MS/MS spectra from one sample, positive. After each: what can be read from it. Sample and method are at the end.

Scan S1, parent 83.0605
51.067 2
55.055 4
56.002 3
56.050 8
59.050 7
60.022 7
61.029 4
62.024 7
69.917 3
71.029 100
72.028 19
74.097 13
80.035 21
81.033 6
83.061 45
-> The ion is C4H7N2+. A better scan would help confirm this. Much of the strong signal is not assigned to this ion. Observed at 0.2 min.

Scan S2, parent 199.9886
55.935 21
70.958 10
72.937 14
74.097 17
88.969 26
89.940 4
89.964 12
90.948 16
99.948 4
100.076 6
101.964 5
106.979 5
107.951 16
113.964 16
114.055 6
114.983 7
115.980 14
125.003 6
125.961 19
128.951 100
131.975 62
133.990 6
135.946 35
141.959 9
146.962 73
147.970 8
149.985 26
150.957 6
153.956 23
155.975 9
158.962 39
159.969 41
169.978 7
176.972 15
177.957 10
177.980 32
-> Reads as inorganic or metal-containing ion. Estimated probability 0.80. Observed at 0.1 min.

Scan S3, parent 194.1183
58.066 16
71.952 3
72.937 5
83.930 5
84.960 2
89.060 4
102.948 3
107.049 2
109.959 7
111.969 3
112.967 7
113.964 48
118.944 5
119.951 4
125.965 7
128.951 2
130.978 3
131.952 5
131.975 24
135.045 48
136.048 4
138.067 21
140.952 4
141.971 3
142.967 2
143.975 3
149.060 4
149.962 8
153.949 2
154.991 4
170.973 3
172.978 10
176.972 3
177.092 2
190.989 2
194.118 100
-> C11H16NO2+; most likely C11H15NO2 as [M+H]+. No structure assigned. Observed at 0.1 min.

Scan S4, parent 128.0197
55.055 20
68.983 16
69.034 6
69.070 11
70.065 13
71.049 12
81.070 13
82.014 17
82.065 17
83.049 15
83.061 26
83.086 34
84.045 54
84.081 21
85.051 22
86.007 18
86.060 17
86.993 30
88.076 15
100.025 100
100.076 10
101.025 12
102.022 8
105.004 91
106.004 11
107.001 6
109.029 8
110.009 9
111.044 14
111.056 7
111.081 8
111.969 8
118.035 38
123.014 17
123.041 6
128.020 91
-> Reads as magnesium adduct ion (MgC3H6NO3+). Estimated probability 0.79. Observed at 0.2 min.

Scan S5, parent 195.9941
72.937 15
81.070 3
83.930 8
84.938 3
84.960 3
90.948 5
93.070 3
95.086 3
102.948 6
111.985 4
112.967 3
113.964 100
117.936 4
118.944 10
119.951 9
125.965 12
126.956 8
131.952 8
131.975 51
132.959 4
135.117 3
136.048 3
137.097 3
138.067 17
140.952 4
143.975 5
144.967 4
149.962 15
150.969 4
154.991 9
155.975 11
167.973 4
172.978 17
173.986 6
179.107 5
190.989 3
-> Reads as inorganic or metal-containing ion. Estimated probability 0.80. Observed at 0.1 min.

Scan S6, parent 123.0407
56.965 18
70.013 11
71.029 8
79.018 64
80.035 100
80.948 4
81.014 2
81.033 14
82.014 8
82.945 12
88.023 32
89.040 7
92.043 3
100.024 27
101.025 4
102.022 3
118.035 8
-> Reads as magnesium adduct ion (MgC4H7N2O+). A better scan would help confirm this. Estimated probability 0.73. Observed at 0.2 min.

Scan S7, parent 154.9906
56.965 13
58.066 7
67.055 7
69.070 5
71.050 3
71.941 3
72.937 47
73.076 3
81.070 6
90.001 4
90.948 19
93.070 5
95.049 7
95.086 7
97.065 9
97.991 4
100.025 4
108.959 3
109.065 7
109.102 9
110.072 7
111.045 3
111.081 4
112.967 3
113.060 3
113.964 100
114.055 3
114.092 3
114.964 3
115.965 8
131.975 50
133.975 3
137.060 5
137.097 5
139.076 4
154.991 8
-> Reads as iron adduct ion (FeC4H7N2O+). A better scan would help confirm this. Estimated probability 0.93. Observed at 0.4 min.

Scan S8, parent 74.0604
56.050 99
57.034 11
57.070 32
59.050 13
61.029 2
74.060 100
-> Ion formula probably C3H8NO+. Estimated probability 0.81. Observed at 0.3 min.
Chance of each structure for C3H7NO [M+H]+: 13% N-Methylacetamide, CNC(C)=O; 11% Propanamide, CCC(N)=O; 9% 3-methylaziridin-2-ol, CC1NC1O; 6% Acetone oxime, CC(C)=NO; 5% 3-aminoprop-2-en-1-ol, NC=CCO; 56% none of these
Peaks: 56.050: C3H6N+ (H2O lost); 57.034: C3H5O+ (NH3 lost); 74.060: C3H8NO+ (precursor)

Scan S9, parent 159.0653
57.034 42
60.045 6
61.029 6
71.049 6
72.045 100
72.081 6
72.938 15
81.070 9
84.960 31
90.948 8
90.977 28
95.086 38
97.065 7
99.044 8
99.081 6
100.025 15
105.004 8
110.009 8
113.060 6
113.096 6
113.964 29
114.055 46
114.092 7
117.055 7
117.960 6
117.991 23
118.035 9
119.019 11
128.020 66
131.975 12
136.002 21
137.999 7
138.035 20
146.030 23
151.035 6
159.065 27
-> Ion formula probably C7H11O4+. Much of the strong signal is not assigned to this ion. Observed at 0.3 min.

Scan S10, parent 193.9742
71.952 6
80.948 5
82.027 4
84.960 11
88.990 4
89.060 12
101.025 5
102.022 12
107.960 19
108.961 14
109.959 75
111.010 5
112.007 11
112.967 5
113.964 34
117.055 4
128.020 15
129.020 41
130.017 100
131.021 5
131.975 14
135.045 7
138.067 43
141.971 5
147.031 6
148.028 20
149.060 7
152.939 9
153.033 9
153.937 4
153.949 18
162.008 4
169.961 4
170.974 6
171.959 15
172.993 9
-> Reads as inorganic or metal-containing ion. A better scan would help confirm this. Estimated probability 0.78. Observed at 0.3 min.

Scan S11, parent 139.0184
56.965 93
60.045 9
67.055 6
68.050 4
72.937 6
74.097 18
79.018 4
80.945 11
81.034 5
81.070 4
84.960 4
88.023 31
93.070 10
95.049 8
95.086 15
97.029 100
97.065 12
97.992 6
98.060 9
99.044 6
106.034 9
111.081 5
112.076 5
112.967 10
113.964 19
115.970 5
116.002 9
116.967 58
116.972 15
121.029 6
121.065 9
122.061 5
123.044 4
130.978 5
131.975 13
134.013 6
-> Reads as inorganic or metal-containing ion. A better scan would help confirm this. Estimated probability 0.78. Observed at 0.2 min.

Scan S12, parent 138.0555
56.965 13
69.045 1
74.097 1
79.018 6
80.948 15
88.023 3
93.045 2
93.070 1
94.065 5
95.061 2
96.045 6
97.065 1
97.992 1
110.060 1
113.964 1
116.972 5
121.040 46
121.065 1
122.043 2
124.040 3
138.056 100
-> The ion is C7H8NO2+. A better scan would help confirm this. Observed at 0.3 min.

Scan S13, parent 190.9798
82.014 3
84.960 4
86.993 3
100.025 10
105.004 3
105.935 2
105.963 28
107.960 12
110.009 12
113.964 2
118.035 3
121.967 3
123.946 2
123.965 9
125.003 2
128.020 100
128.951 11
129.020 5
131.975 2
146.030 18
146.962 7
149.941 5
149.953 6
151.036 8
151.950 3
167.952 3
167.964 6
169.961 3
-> Reads as inorganic or metal-containing ion. A better scan would help confirm this. Estimated probability 0.78. Observed at 0.3 min.

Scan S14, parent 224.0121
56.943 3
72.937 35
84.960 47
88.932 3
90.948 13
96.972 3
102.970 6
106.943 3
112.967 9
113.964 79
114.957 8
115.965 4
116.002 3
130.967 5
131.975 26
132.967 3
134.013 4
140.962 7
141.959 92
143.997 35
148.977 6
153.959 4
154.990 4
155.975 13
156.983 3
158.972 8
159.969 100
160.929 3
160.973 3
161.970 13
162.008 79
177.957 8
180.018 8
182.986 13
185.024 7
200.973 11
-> Reads as inorganic or metal-containing ion. Estimated probability 0.80. Observed at 0.2 min.

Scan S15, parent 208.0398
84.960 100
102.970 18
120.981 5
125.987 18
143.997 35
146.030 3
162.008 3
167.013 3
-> Reads as calcium adduct ion (CaC7H10N3O2+). Estimated probability 0.80. Observed at 0.4 min.

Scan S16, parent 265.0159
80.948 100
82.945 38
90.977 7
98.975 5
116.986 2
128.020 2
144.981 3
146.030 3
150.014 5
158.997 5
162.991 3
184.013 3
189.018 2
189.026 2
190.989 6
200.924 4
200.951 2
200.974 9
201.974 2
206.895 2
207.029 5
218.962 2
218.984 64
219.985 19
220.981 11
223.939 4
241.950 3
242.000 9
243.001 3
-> Reads as inorganic or metal-containing ion. Estimated probability 0.80. Observed at 0.2 min.

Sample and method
MS platform: Q-Exactive
Run type: blank
Title: assorted dataset
